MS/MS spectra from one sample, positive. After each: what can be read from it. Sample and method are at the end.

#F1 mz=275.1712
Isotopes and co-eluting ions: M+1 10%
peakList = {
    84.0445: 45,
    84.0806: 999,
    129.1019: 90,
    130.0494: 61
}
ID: Tentatively Lys-Gln, NCCCCC(N)C(=O)NC(CCC(N)=O)C(=O)O or a related isomer (C11H22N4O4, [M+H]+). Class: Carboxylic acids and derivatives. (p = 0.61). RT = 14.8 min Energy setting: 50.
Peak formulas, by exact mass: 84.0445 C4H6NO+; 84.0806 C5H10N+; 129.1019 C6H13N2O+; 130.0494 C5H8NO3+
Candidates for C11H22N4O4 [M+H]+, with the chance of each: Lys-Gln, NCCCCC(N)C(=O)NC(CCC(N)=O)C(=O)O (0.61); something else (0.39)

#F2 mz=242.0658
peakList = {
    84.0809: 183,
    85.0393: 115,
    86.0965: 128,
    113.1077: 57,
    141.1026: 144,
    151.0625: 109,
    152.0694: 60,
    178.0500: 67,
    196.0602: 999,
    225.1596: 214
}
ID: C10H12NO6+; most likely C10H11NO6 as [M+H]+. No structure assigned. (p = 0.87) The spectrum may be mixed. RT = 14.8 min Energy setting: 50.
Peak formulas, by exact mass: 151.0625 C8H9NO2+•; 178.0500 C9H8NO3+ (loss of CH2O2 + H2O); 196.0602 C9H10NO4+ (loss of CH2O2)
Candidates for C10H11NO6 [M+H]+, with the chance of each: O=C(O)CN(CC(=O)O)c1ccc(O)c(O)c1 (in silico) (0.09); O=C(O)CN(CC(=O)O)c1cc(O)cc(O)c1 (in silico) (0.03); something else (0.88)

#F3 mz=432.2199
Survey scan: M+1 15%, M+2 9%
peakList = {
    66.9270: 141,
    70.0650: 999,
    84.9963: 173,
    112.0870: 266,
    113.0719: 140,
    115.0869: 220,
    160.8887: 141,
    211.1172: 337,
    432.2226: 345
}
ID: Ion formula probably C16H30N7O7+. (p = 0.68). RT = 14.7 min Energy setting: 50.
Peak formulas, by exact mass: 70.0650 C4H8N+; 112.0870 C5H10N3+; 115.0869 C5H11N2O+; 211.1172 C8H19O6+; 432.2226 C16H30N7O7+ precursor

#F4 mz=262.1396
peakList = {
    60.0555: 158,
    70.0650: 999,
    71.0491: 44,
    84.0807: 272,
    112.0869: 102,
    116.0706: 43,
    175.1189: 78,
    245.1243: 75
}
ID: C10H20N3O5+; most likely C10H19N3O5 as [M+H]+. No structure assigned. (p = 0.78) The spectrum may be mixed. RT = 14.9 min Energy setting: 50.
Peak formulas, by exact mass: 70.0650 C4H8N+; 71.0491 C4H7O+; 84.0807 C5H10N+; 112.0869 C5H10N3+; 116.0706 C5H10NO2+

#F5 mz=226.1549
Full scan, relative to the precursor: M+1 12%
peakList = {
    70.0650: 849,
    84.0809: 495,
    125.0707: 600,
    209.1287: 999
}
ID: C11H20N3O2+; most likely C11H19N3O2 as [M+H]+. No structure assigned. (p = 0.82). RT = 14.8 min Energy setting: 50.
Peak formulas, by exact mass: 70.0650 C4H8N+; 84.0809 C5H10N+; 125.0707 C6H9N2O+; 209.1287 C11H17N2O2+ (loss of NH3)
Candidates for C11H19N3O2 [M+H]+, with the chance of each: NCCCCC1NC(=O)C2CCCN2C1=O (0.30); something else (0.70)

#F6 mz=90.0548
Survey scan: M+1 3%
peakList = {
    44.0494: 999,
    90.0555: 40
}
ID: C3H8NO2+; most likely C3H7NO2 as [M+H]+. No structure assigned. This scan alone may not settle the call. (p = 0.93). RT = 14.9 min Energy setting: 50.
Peak formulas, by exact mass: 44.0494 C2H6N+ (loss of CH2O2); 90.0555 C3H8NO2+ precursor
Candidates for C3H7NO2 [M+H]+, with the chance of each: Alanine, CC(N)C(=O)O (0.28); Sarcosine, CNCC(=O)O (0.07); something else (0.65)

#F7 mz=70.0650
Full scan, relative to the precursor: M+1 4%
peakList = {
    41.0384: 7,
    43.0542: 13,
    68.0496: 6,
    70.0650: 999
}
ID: The ion is C4H8N+. (p = 0.99). RT = 14.8 min Energy setting: 50.
Peak formulas, by exact mass: 41.0384 C3H5+ (loss of CH3N); 43.0542 C3H7+ (loss of HCN); 70.0650 C4H8N+ precursor

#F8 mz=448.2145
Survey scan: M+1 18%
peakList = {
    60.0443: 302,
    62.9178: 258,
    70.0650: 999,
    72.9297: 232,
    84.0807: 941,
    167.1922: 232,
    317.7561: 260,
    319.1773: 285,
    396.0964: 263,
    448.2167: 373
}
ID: Low-mass fragments fit 84.0807 C5H10N+, 70.0650 C4H8N+, 60.0443 C2H6NO+. Commonly read as 84.0807 (lysine or pipecolate immonium), 70.0650 (proline immonium), though other structures fit. Ranked ion formulas (unconfirmed): C24H34NO5S+ (55% of fragment height). RT = 14.7 min Energy setting: 50.

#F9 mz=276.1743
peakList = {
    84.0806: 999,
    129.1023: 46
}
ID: Tentatively Lys-Gln, NCCCCC(N)C(=O)NC(CCC(N)=O)C(=O)O or a related isomer (C11H22N4O4, [M+H]+). The selected precursor is its M+1 isotope peak. (p = 0.54) The spectrum may be mixed. RT = 14.8 min Energy setting: 50.

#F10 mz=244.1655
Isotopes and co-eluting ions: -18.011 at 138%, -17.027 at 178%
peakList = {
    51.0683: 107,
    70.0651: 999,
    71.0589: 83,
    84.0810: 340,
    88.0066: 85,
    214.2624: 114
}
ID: C11H22N3O3+; most likely C11H21N3O3 as [M+H]+. No structure assigned. (p = 0.78). RT = 14.9 min Energy setting: 50.
Peak formulas, by exact mass: 70.0651 C4H8N+; 84.0810 C5H10N+
Candidates for C11H21N3O3 [M+H]+, with the chance of each: prolyllysine, NCCCCC(NC(=O)C1CCCN1)C(=O)O (0.10); something else (0.90)

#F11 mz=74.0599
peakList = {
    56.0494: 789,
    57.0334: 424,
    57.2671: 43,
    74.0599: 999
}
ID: C3H8NO+; most likely C3H7NO as [M+H]+. No structure assigned. (p = 0.89). RT = 14.9 min Energy setting: 50.
Peak formulas, by exact mass: 56.0494 C3H6N+ (loss of H2O); 57.0334 C3H5O+ (loss of NH3); 74.0599 C3H8NO+ precursor
Candidates for C3H7NO [M+H]+, with the chance of each: Aminoacetone, CC(=O)CN (0.39); Propanamide, CCC(N)=O (0.09); 2-aminoprop-2-en-1-ol, C=C(N)CO (0.03); something else (0.49)

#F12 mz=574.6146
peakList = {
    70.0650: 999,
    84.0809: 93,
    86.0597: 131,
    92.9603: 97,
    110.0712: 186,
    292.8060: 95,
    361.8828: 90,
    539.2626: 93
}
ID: Low-mass fragments fit 110.0712 C5H8N3+, 86.0597 C4H8NO+, 84.0809 C5H10N+, 70.0650 C4H8N+. Commonly read as 110.0712 (histidine immonium), 70.0650 (proline immonium), though other structures fit. The spectrum may be mixed. RT = 14.8 min Energy setting: 50.

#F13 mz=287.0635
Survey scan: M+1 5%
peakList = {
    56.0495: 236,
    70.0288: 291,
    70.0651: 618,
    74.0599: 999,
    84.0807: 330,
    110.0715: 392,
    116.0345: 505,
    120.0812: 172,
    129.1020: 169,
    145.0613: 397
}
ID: C7H16N2O8P+; most likely C7H15N2O8P as [M+H]+. No structure assigned. (p = 0.84). RT = 14.8 min Energy setting: 50.
Peak formulas, by exact mass: 56.0495 C3H6N+; 70.0288 C3H4NO+; 70.0651 C4H8N+; 74.0599 C3H8NO+; 84.0807 C5H10N+; 116.0345 C4H6NO3+; 129.1020 C6H13N2O+; 145.0613 C5H9N2O3+
Candidates for C7H15N2O8P [M+H]+, with the chance of each: CC(O)C(N)C(=O)NC(COP(=O)(O)O)C(=O)O (in silico) (0.16); CC(O)C(N)C(=O)OCC(N)C(=O)OP(=O)(O)O (0.03); something else (0.81)

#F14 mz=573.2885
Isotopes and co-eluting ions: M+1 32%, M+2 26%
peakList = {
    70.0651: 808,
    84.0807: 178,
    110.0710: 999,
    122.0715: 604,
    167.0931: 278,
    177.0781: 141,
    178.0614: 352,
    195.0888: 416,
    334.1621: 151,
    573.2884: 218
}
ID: C25H37N10O6+; most likely C25H36N10O6 as [M+H]+. No structure assigned. Class: Polypeptides. (p = 0.88). RT = 14.8 min Energy setting: 50.
Peak formulas, by exact mass: 70.0651 C4H8N+; 84.0807 C5H10N+; 110.0710 C5H8N3+; 122.0715 C6H8N3+; 167.0931 C7H11N4O+; 177.0781 C10H11NO2+•; 178.0614 C8H8N3O2+; 195.0888 C10H13NO3+•; 334.1621 C14H20N7O3+; 573.2884 C25H37N10O6+ precursor
Candidates for C25H36N10O6 [M+H]+, with the chance of each: NCC(=O)NC(Cc1cnc[nH]1)C(=O)NC(CCCN=C(N)N)C(=O)NCC(=O)NC(Cc1ccccc1)C(=O)O (0.15); N=C(N)NCCCC(NC(=O)CNC(=O)C(Cc1cnc[nH]1)NC(=O)CN)C(=O)NC(Cc1ccccc1)C(=O)O (in silico) (0.04); something else (0.81)

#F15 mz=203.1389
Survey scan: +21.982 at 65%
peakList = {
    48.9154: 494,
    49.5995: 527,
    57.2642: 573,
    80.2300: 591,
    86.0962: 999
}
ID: The ion is C9H19N2O3+. This scan alone may not settle the call. Much of the strong signal is not assigned to this ion. RT = 14.8 min Energy setting: 50.

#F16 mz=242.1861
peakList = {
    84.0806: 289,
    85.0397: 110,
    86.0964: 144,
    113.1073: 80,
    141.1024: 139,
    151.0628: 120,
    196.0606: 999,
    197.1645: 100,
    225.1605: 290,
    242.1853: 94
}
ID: C12H24N3O2+; most likely C12H23N3O2 as [M+H]+. No structure assigned. Much of the strong signal is not assigned to this ion. The spectrum may be mixed. RT = 14.8 min Energy setting: 50.

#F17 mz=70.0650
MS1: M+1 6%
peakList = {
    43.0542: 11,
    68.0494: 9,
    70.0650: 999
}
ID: The ion is C4H8N+. (p = 0.99). RT = 14.8 min Energy setting: 50.
Peak formulas, by exact mass: 43.0542 C3H7+ (loss of HCN); 70.0650 C4H8N+ precursor

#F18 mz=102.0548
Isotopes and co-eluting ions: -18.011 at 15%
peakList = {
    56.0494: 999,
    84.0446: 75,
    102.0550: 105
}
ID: The ion is C4H8NO2+. May be an in-source fragment. (p = 1.00). RT = 14.8 min Energy setting: 50.
Peak formulas, by exact mass: 56.0494 C3H6N+ (loss of CH2O2); 84.0446 C4H6NO+ (loss of H2O); 102.0550 C4H8NO2+ precursor

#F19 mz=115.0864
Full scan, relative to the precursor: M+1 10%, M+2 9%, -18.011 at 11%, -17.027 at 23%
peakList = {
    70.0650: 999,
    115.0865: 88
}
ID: The ion is C5H11N2O+. This scan alone may not settle the call. (p = 0.98). RT = 14.8 min Energy setting: 50.
Peak formulas, by exact mass: 70.0650 C4H8N+ (loss of CH3NO); 115.0865 C5H11N2O+ precursor
Candidates for C5H10N2O [M+H]+, with the chance of each: prolinamide, NC(=O)C1CCCN1 (0.22); 3-aminopiperidin-2-one, NC1CCCNC1=O (0.03); something else (0.75)

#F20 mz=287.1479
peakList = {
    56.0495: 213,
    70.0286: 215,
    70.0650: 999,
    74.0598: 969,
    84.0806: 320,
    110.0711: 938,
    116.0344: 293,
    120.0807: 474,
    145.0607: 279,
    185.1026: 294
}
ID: Low-mass fragments fit 120.0807 C8H10N+, 110.0711 C5H8N3+, 84.0806 C5H10N+, 74.0598 C3H8NO+, 70.0650 C4H8N+, 70.0286 C3H4NO+, 56.0495 C3H6N+. Commonly read as 120.0807 (phenylalanine immonium), 110.0711 (histidine immonium), 84.0806 (lysine or pipecolate immonium), though other structures fit. The spectrum may be mixed. RT = 14.8 min Energy setting: 50.

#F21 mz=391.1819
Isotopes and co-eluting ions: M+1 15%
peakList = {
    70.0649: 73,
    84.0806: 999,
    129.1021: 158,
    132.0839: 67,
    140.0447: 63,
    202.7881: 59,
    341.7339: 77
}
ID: Tentatively Lys-Glu-Asp, NCCCCC(N)C(=O)NC(CCC(=O)O)C(=O)NC(CC(=O)O)C(=O)O or a related isomer (C15H26N4O8, [M+H]+). (p = 0.51). RT = 14.8 min Energy setting: 50.
Peak formulas, by exact mass: 70.0649 C4H8N+; 84.0806 C5H10N+; 129.1021 C6H13N2O+; 140.0447 C5H6N3O2+
Candidates for C15H26N4O8 [M+H]+, with the chance of each: Lys-Asp-Glu, NCCCCC(N)C(=O)NC(CC(=O)O)C(=O)NC(CCC(=O)O)C(=O)O (0.14); Lys-Glu-Asp, NCCCCC(N)C(=O)NC(CCC(=O)O)C(=O)NC(CC(=O)O)C(=O)O (0.06); something else (0.80)

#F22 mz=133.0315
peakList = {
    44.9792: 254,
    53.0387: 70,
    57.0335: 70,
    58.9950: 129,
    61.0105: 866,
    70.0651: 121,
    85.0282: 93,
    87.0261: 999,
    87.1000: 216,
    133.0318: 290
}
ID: Neutral losses: CH2O2 to 87.0261. Low-mass fragments fit 85.0282 C4H5O2+, 57.0335 C3H5O+, 53.0387 C4H5+. The spectrum may be mixed. RT = 14.8 min Energy setting: 50.

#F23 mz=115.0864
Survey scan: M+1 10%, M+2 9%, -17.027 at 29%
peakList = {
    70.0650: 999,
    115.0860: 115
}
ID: C5H11N2O+; most likely C5H10N2O as [M+H]+. No structure assigned. Class: Carboxylic acids and derivatives. (p = 0.83). RT = 14.9 min Energy setting: 50.
Peak formulas, by exact mass: 70.0650 C4H8N+ (loss of CH3NO); 115.0860 C5H11N2O+ precursor
Candidates for C5H10N2O [M+H]+, with the chance of each: prolinamide, NC(=O)C1CCCN1 (0.30); 3-aminopiperidin-2-one, NC1CCCNC1=O (0.03); something else (0.67)

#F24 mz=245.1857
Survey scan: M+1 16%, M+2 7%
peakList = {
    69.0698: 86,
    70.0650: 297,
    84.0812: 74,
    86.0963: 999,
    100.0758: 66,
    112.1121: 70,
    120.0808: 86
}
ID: Tentatively H-Leu-Ile-OH, CCC(C)C(NC(=O)C(N)CC(C)C)C(=O)O or a related isomer (C12H24N2O3, [M+H]+). (p = 0.57). RT = 14.7 min Energy setting: 50.
Peak formulas, by exact mass: 69.0698 C5H9+; 70.0650 C4H8N+; 84.0812 C5H10N+; 86.0963 C5H12N+; 100.0758 C5H10NO+; 112.1121 C7H14N+; 120.0808 C8H10N+

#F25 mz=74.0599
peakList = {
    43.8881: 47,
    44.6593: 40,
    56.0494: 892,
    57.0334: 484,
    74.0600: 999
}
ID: C3H8NO+; most likely C3H7NO as [M+H]+. No structure assigned. (p = 0.89). RT = 14.8 min Energy setting: 50.
Peak formulas, by exact mass: 56.0494 C3H6N+ (loss of H2O); 57.0334 C3H5O+ (loss of NH3); 74.0600 C3H8NO+ precursor
Candidates for C3H7NO [M+H]+, with the chance of each: Aminoacetone, CC(=O)CN (0.39); Propanamide, CCC(N)=O (0.09); 2-aminoprop-2-en-1-ol, C=C(N)CO (0.03); something else (0.49)

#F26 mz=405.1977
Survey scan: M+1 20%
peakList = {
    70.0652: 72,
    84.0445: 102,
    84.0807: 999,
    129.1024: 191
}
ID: Tentatively Lys-Glu-Glu, NCCCCC(N)C(=O)NC(CCC(=O)O)C(=O)NC(CCC(=O)O)C(=O)O or a related isomer (C16H28N4O8, [M+H]+). (p = 0.51). RT = 14.9 min Energy setting: 50.
Peak formulas, by exact mass: 70.0652 C4H8N+; 84.0445 C4H6NO+; 84.0807 C5H10N+; 129.1024 C6H13N2O+
Candidates for C16H28N4O8 [M+H]+, with the chance of each: Lys-Glu-Glu, NCCCCC(N)C(=O)NC(CCC(=O)O)C(=O)NC(CCC(=O)O)C(=O)O (0.18); Glu-Lys-Glu, NCCCCC(NC(=O)C(N)CCC(=O)O)C(=O)NC(CCC(=O)O)C(=O)O (0.06); something else (0.76)

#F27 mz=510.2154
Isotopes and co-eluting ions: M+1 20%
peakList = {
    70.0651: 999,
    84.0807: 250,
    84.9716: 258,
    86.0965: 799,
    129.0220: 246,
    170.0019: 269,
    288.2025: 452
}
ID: C18H36N7O6S2+; most likely C18H35N7O6S2 as [M+H]+. No structure assigned. This scan alone may not settle the call. (p = 0.86). RT = 14.7 min Energy setting: 50.
Peak formulas, by exact mass: 70.0651 C4H8N+; 84.0807 C5H10N+; 86.0965 C5H12N+; 170.0019 C5H4N3O2S+; 288.2025 C12H26N5O3+
Candidates for C18H35N7O6S2 [M+H]+, with the chance of each: CC(C)CC(N)C(=O)NC(CCCNC(=N)N)C(=O)NC(CSSCC(N)C(=O)O)C(=O)O (in silico) (0.11); CCC(C)C(N)C(=O)NC(CCCNC(=N)N)C(=O)NC(CSSCC(N)C(=O)O)C(=O)O (in silico) (0.06); something else (0.83)

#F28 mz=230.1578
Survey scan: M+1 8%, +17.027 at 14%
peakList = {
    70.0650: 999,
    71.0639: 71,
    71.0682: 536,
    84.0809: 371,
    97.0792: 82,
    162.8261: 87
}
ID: The ion is C11H21N2O3+. The selected precursor is its M+1 isotope peak. (p = 0.92). RT = 14.8 min Energy setting: 50.

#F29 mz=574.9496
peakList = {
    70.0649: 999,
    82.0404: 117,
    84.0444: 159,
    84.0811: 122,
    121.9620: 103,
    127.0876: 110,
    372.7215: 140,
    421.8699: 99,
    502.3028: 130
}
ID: Low-mass fragments fit 84.0811 C5H10N+, 84.0444 C4H6NO+, 82.0404 C3H4N3+, 70.0649 C4H8N+. Commonly read as 84.0444 (glutamate or glutamine fragment), 70.0649 (proline immonium), though other structures fit. The spectrum may be mixed. RT = 14.9 min Energy setting: 50.

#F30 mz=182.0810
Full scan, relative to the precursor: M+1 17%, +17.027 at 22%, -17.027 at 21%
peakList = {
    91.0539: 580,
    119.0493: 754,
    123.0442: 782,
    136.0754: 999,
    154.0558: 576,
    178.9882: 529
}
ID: [M+H]+ of C9H11NO3, probably Tyrosine, NC(Cc1ccc(O)cc1)C(=O)O. (p = 0.88). RT = 14.9 min Energy setting: 50.
Peak formulas, by exact mass: 91.0539 C7H7+ benzyl/tropylium; 119.0493 C8H7O+ (loss of CH5NO2); 123.0442 C7H7O2+ (loss of C2H5NO); 136.0754 C8H10NO+ tyrosine immonium
Candidates for C9H11NO3 [M+H]+, with the chance of each: Tyrosine, NC(Cc1ccc(O)cc1)C(=O)O (0.88); something else (0.12)

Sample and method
Organism: Escherichia coli
Acquired on: Thermo Orbitrap Exploris 240
Sample metadata: time: 0 h; dose: 4x MIC; strain: clinical isolate; material: culture supernatant
Data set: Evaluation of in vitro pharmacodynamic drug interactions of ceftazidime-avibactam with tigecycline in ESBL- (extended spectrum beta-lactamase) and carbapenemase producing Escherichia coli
